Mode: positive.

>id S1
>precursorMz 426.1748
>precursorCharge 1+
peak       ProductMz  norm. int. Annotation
1          70.0656    67         C4H8N+
2          72.0811    34         C4H10N+
3          84.0448    25         C4H6NO+
4          84.0809    37         C5H10N+
5          86.0966    94         C5H12N+
6          110.0717   19         C5H8N3+
7          120.0808   73         C8H10N+
8          129.1026   33
9          130.0868   26         C6H12NO2+
10         136.0760   26         C8H10NO+
11         147.1127   30         C6H15N2O2+
12         203.1187   24         C12H15N2O+
13         323.1487   20         C16H20N4NaO2+
14         426.1751   100        C19H25N5NaO5+ (precursor)
ID: Ion C19H25N5NaO5+, likely [M+Na]+ of C19H25N5O5; structure open. This scan alone may not settle the call. (p = 0.87). Retention time: 2.0 min.
Candidates for C19H25N5O5 [M+Na]+, with the chance of each: CC(N)C(=O)NC(C)C(=O)NC(Cc1c[nH]c2ccccc12)C(=O)NCC(=O)O (in silico) (0.17); something else (0.83)

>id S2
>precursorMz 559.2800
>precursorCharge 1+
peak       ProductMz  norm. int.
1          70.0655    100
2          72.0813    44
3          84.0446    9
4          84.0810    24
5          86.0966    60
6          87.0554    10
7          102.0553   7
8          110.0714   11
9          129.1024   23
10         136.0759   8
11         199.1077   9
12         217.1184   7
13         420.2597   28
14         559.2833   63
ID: By mass alone: 136.0759 C8H10NO+, 110.0714 C5H8N3+, 102.0553 C4H8NO2+, 87.0554 C3H7N2O+, 86.0966 C5H12N+, 84.0810 C5H10N+, 84.0446 C4H6NO+, 72.0813 C4H10N+, 70.0655 C4H8N+. Commonly read as 86.0966 (leucine or isoleucine immonium), 84.0810 (lysine or pipecolate immonium), 70.0655 (proline immonium), though other structures fit. Retention time: 2.0 min.

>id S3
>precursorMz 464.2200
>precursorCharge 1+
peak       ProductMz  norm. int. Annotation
1          70.0656    66         C4H8N+
2          72.0812    26         C4H10N+
3          84.0446    16         C4H6NO+
4          84.0810    13         C5H10N+
5          86.0967    100        C5H12N+
6          87.0555    6          C3H7N2O+
7          110.0714   29         C5H8N3+
8          120.0811   21         C8H10N+
9          129.1023   15
10         174.0872   10         C6H12N3O3+
11         184.0725   10         C7H10N3O3+
12         202.0824   13         C7H12N3O4+
13         215.1393   6          C10H19N2O3+
14         315.1657   11
ID: Ion C18H34N5O7S+, likely [M+H]+ of C18H33N5O7S; structure open. This scan alone may not settle the call. (p = 0.74). Retention time: 2.0 min.
Candidates for C18H33N5O7S [M+H]+, with the chance of each: CCC(C)C(NC(=O)C(CO)NC(=O)C(N)CC(N)=O)C(=O)NC(CCSC)C(=O)O (in silico) (0.07); CSCCC(NC(=O)C(CC(C)C)NC(=O)C(CO)NC(=O)C(N)CC(N)=O)C(=O)O (in silico) (0.04); something else (0.89)

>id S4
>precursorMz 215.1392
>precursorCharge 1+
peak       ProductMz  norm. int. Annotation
1          70.0656    100        C4H8N+
2          72.0812    43         C4H10N+
3          74.0604    17         C3H8NO+
4          84.0811    3
5          86.0967    37         C5H12N+
6          87.0554    7          C3H7N2O+
7          101.0711   13         C4H9N2O+
8          127.0868   10         C6H11N2O+ (C4H8O2 lost)
9          141.1023   13         C7H13N2O+ (C3H6O2 lost)
10         157.0270   12
11         169.0974   8          C8H13N2O2+ (C2H6O lost)
12         186.1238   7
13         187.1442   28         C9H19N2O2+ (CO lost)
14         215.1408   17         C10H19N2O3+ (precursor)
ID: Ion C10H19N2O3+, likely [M+H]+ of C10H18N2O3; structure open. (p = 0.87). Retention time: 2.0 min.
Candidates for C10H18N2O3 [M+H]+, with the chance of each: CC(C)CC1NC(=O)C(C(C)O)NC1=O (0.12); 3-butan-2-yl-6-(1-hydroxyethyl)piperazine-2,5-dione, CCC(C)C1NC(=O)C(C(C)O)NC1=O (in silico) (0.05); something else (0.83)

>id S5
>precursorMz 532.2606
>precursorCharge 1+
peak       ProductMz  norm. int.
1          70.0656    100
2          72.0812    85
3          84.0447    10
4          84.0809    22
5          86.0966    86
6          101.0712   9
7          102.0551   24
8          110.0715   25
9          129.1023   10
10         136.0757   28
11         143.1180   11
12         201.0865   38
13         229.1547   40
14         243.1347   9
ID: By mass alone: 143.1180 C7H15N2O+, 110.0715 C5H8N3+, 102.0551 C4H8NO2+, 101.0712 C4H9N2O+, 86.0966 C5H12N+, 84.0809 C5H10N+, 84.0447 C4H6NO+, 72.0812 C4H10N+, 70.0656 C4H8N+. Commonly read as 110.0715 (histidine immonium), 86.0966 (leucine or isoleucine immonium), 84.0809 (lysine or pipecolate immonium), though other structures fit. Retention time: 2.0 min.

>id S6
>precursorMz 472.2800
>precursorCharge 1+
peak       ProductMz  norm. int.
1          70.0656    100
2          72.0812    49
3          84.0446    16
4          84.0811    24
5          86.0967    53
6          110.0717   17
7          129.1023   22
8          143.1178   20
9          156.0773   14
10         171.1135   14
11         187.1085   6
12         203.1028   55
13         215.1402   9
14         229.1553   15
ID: Ranked ion formulas (unconfirmed): C26H38N3O5+ (100% of fragment height). By mass alone: 171.1135 C8H15N2O2+, 86.0967 C5H12N+, 84.0811 C5H10N+, 84.0446 C4H6NO+, 72.0812 C4H10N+, 70.0656 C4H8N+. Commonly read as 86.0967 (leucine or isoleucine immonium), 84.0811 (lysine or pipecolate immonium), 84.0446 (glutamate or glutamine fragment), though other structures fit. Retention time: 2.0 min.

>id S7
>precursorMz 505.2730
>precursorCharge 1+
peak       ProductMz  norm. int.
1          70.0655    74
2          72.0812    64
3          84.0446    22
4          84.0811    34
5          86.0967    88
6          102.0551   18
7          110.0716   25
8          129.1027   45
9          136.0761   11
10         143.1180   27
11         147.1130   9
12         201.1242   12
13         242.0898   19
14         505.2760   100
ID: By mass alone: 147.1130 C6H15N2O2+, 143.1180 C7H15N2O+, 136.0761 C8H10NO+, 110.0716 C5H8N3+, 102.0551 C4H8NO2+, 86.0967 C5H12N+, 84.0811 C5H10N+, 84.0446 C4H6NO+, 72.0812 C4H10N+, 70.0655 C4H8N+. Commonly read as 110.0716 (histidine immonium), 86.0967 (leucine or isoleucine immonium), 84.0811 (lysine or pipecolate immonium), though other structures fit. Retention time: 2.0 min.

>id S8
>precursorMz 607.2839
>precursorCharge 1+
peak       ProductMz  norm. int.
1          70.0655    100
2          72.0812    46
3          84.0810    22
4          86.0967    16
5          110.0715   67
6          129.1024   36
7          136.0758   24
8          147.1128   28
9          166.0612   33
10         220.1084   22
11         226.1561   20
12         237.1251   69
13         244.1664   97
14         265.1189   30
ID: By mass alone: 147.1128 C6H15N2O2+, 136.0758 C8H10NO+, 110.0715 C5H8N3+, 86.0967 C5H12N+, 84.0810 C5H10N+, 72.0812 C4H10N+, 70.0655 C4H8N+. Commonly read as 136.0758 (tyrosine immonium), 110.0715 (histidine immonium), 86.0967 (leucine or isoleucine immonium), though other structures fit. Retention time: 2.0 min.

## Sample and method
Source: Mus musculus
MS platform: Q Exactive
Study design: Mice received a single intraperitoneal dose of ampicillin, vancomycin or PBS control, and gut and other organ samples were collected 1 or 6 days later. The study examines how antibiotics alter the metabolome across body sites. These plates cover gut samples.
Material: ileum
Extract: methanol-water (1:1)
Method: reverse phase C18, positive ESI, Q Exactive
Dataset: ABX 3D Mouse Plates 1-16
Tags: 3DMouse
Accession: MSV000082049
